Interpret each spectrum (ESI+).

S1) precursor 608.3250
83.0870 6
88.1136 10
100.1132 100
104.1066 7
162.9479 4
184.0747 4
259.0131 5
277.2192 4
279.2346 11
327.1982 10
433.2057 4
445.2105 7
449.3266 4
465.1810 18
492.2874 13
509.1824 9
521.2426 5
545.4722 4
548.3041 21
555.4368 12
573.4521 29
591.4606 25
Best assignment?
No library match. No formula scored well. Neutral losses: C2H4O2 to 548.3041. Fragments with one fitting formula: 104.1066 C5H14NO+, 100.1132 C6H14N+. Observed at 2.0 min.

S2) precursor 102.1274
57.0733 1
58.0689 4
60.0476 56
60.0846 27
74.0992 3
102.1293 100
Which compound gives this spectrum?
Ion formula probably C6H16N+. Observed at 2.1 min.

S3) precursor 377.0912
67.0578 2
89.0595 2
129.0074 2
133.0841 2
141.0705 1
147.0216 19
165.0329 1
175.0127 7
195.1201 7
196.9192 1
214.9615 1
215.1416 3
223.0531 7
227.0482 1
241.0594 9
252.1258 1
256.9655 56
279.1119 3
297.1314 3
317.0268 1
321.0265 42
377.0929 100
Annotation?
Probably not a sample metabolite as such: iron adduct ion, FeC17H23NO5+. Observed at 2.1 min.

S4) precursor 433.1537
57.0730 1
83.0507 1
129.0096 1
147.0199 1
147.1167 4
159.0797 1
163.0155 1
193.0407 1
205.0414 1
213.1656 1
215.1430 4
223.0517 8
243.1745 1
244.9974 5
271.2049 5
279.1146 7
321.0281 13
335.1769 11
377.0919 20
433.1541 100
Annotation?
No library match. Tentative formulas, best first: C24H27NaO4P+ 0.23; C21H26N2O6P+ 0.08. Neutral losses: C4H8 to 377.0919, H3PO4 to 335.1769. Fragments with one fitting formula: 147.1167 C11H15+. Observed at 2.1 min.

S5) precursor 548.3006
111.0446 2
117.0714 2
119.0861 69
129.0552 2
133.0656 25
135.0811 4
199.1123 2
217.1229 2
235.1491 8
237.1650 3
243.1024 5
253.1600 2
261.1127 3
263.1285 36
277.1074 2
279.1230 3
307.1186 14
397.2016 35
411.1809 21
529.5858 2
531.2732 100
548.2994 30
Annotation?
C33H42NO6+; most likely C33H38O6 as [M+NH4]+. No structure assigned. Observed at 2.1 min.
Annotated peaks: m/z 548.2994 precursor; m/z 531.2732 C33H39O6+ loss of NH3; m/z 411.1809 C24H27O6+ loss of C9H15N; m/z 397.2016 C24H29O5+ loss of C9H13NO; m/z 307.1186 C16H19O6+; m/z 263.1285 C15H19O4+; m/z 243.1024 C15H15O3+; m/z 235.1491 C18H19+; m/z 133.0656 C9H9O+; m/z 119.0861 C9H11+

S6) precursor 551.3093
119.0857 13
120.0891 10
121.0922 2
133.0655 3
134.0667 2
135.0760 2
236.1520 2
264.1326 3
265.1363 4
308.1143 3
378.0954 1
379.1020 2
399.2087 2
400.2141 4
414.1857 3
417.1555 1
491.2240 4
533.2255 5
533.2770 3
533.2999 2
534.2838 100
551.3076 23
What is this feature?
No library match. No formula scored well. Neutral losses: NH3 to 534.2838. Fragments with one fitting formula: 119.0857 C9H11+. Observed at 2.1 min.

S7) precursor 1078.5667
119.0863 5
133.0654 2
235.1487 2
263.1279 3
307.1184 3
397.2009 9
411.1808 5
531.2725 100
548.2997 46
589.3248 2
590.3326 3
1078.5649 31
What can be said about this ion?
Ion formula probably C66H80NO12+. This ion alone may not settle the call. Some main peaks are unassigned, so the spectrum may be mixed. Observed at 2.1 min.

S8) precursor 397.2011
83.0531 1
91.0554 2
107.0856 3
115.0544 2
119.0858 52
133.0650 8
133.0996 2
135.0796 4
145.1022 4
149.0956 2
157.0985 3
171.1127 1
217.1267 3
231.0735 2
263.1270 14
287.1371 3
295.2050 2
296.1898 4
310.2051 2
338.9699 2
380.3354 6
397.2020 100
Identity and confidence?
Ion formula C24H29O5+; adduct and structure open. Observed at 2.1 min.
Annotated peaks: m/z 397.2020 precursor; m/z 263.1270 C15H19O4+ loss of C9H10O; m/z 149.0956 C10H13O+; m/z 145.1022 C11H13+; m/z 133.0650 C9H9O+; m/z 119.0858 C9H11+; m/z 107.0856 C8H11+; m/z 91.0554 C7H7+
Ranked candidates for C24H30O6 [M+H-H2O]+: Dimethyldibenzylidene sorbitol, Cc1ccc(C2OC3COC(c4ccc(C)c(C)c4)OC3C(C(O)CO)O2)cc1C 21%; Cc1ccc(C)c(C2OC3COC(c4cc(C)ccc4C)OC3C(C(O)CO)O2)c1 4%; not listed 75%

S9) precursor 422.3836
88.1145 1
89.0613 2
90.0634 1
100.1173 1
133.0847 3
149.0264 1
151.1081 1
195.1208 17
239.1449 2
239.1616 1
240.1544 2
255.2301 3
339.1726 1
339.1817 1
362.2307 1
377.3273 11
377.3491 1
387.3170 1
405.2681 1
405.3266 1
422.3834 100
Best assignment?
Ion formula probably C23H52NO5+. This scan alone may not settle the call. Observed at 2.1 min.

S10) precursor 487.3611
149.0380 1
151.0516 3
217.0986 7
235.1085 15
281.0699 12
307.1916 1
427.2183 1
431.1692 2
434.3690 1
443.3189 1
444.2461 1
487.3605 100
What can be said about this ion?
Ion formula C25H52NaO7+; adduct and structure open. This ion alone may not settle the call. Observed at 2.1 min.

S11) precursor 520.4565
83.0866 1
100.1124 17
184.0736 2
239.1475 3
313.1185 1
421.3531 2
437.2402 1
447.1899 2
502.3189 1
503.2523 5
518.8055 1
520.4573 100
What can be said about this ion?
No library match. Tentative formulas, best first: C29H62NO6+ 0.48. Fragments with one fitting formula: 100.1124 C6H14N+, 83.0866 C6H11+. Observed at 2.1 min.

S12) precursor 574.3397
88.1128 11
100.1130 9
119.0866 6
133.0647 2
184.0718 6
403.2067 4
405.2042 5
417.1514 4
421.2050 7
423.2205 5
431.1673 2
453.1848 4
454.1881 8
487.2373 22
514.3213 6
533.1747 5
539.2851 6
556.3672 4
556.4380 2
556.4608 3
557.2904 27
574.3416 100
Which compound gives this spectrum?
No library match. No formula scored well. Neutral losses: C2H4O2 to 514.3213. Fragments with one fitting formula: 119.0866 C9H11+, 100.1130 C6H14N+, 88.1128 C5H14N+. Observed at 2.2 min.

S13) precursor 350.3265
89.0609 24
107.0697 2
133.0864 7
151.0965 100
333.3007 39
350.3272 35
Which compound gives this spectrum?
[M+NH4]+ of C19H40O4; a weak lead is 2-[2-(2-tridecoxyethoxy)ethoxy]ethanol, CCCCCCCCCCCCCOCCOCCOCCO or something close to it. Observed at 2.2 min.
Annotated peaks: m/z 350.3272 precursor; m/z 333.3007 C19H41O4+ loss of NH3; m/z 151.0965 C6H15O4+ loss of C13H29N
Ranked candidates for C19H40O4 [M+NH4]+: 2-[2-(2-tridecoxyethoxy)ethoxy]ethanol, CCCCCCCCCCCCCOCCOCCOCCO 51%; not listed 49%

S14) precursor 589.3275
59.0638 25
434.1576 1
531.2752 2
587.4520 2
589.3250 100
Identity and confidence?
Ion formula probably C35H45N2O6+. This ion alone may not settle the call. Observed at 2.2 min.

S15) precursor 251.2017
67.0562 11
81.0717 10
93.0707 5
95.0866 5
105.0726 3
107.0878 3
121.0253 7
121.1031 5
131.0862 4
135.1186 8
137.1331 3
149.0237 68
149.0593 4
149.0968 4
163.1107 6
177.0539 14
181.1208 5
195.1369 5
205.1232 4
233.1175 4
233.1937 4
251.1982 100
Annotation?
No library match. No formula scored well. Fragments with one fitting formula: 149.0968 C10H13O+, 95.0866 C7H11+, 93.0707 C7H9+. Observed at 2.3 min.

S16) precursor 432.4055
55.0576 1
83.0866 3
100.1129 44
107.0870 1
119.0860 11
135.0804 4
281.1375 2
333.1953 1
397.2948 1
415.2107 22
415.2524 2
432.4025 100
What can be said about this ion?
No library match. No formula scored well. Fragments with one fitting formula: 119.0860 C9H11+, 100.1129 C6H14N+, 83.0866 C6H11+. Observed at 2.3 min.

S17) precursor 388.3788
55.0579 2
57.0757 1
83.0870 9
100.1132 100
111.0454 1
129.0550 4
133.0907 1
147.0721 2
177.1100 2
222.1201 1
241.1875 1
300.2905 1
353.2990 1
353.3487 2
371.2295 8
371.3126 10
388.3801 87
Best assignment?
Ion formula probably C23H50NO3+. Observed at 2.3 min.
Annotated peaks: m/z 388.3801 precursor; m/z 100.1132 C6H14N+

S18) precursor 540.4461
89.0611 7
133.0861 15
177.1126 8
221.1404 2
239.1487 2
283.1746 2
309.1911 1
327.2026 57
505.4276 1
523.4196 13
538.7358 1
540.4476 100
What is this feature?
C28H62NO8+; most likely C28H58O8 as [M+NH4]+. No structure assigned. Observed at 2.3 min.
Annotated peaks: m/z 540.4476 precursor; m/z 523.4196 C28H59O8+ loss of NH3; m/z 327.2026 C14H31O8+; m/z 283.1746 C12H27O7+
Ranked candidates for C28H58O8 [M+NH4]+: CCCCCCCCCCCCCCOCCOCCOCCOCCOCCOCCOCCO 26%; CCCCCCCCCCCCC(C)OCCOCCOCCOCCOCCOCCOCCO (in silico) 6%; not listed 68%

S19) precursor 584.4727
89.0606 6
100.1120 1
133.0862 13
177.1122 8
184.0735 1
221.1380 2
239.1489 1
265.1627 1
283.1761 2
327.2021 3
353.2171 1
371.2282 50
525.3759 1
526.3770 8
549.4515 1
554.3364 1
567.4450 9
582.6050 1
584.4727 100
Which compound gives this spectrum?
[M+NH4]+ of C30H62O9; a weak lead is CCCCCCCCCCCCCCOCCOCCOCCOCCOCCOCCOCCOCCO or something close to it. Observed at 2.3 min.
Annotated peaks: m/z 584.4727 precursor; m/z 567.4450 C30H63O9+ loss of NH3; m/z 371.2282 C16H35O9+; m/z 327.2021 C14H31O8+; m/z 221.1380 C10H21O5+; m/z 177.1122 C8H17O4+; m/z 133.0862 C6H13O3+; m/z 89.0606 C4H9O2+
Ranked candidates for C30H62O9 [M+NH4]+: CCCCCCCCCCCCCCOCCOCCOCCOCCOCCOCCOCCOCCO 39%; CCCCCCCCCCCCC(C)OCCOCCOCCOCCOCCOCCOCCOCCO (in silico) 5%; not listed 56%

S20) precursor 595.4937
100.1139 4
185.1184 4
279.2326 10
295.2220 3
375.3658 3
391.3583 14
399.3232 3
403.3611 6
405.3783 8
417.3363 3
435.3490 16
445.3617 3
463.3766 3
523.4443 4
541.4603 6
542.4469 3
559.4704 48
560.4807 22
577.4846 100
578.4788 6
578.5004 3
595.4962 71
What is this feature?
C36H67O6+; most likely C36H66O6 as [M+H]+. No structure assigned. Observed at 2.3 min.
Annotated peaks: m/z 595.4962 precursor; m/z 577.4846 C36H65O5+ loss of H2O; m/z 560.4807 C36H64O4+•; m/z 559.4704 C36H63O4+ loss of 2 H2O; m/z 541.4603 C36H61O3+ loss of 3 H2O; m/z 435.3490 C27H47O4+ loss of C9H20O2; m/z 391.3583 C26H47O2+; m/z 279.2326 C18H31O2+; m/z 185.1184 C10H17O3+

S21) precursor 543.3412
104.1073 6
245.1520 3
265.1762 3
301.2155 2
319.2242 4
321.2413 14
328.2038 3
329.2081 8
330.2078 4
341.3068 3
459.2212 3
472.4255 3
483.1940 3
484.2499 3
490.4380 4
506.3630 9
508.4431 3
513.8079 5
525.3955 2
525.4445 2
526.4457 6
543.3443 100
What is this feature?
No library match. No formula scored well. Fragments with one fitting formula: 104.1073 C5H14NO+. Observed at 2.4 min.

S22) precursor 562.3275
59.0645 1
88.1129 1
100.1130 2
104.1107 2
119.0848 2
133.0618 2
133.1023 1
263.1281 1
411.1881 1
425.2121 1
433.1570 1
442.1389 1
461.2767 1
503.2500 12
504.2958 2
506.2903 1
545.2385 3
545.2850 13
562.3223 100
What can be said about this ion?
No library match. No formula scored well. Fragments with one fitting formula: 133.1023 C10H13+, 100.1130 C6H14N+, 88.1129 C5H14N+. Observed at 2.5 min.

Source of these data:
Source: Homo sapiens
Material: plasma
Treatment: peak exercise
Clinical group: scleroderma, low risk of PAH
Method: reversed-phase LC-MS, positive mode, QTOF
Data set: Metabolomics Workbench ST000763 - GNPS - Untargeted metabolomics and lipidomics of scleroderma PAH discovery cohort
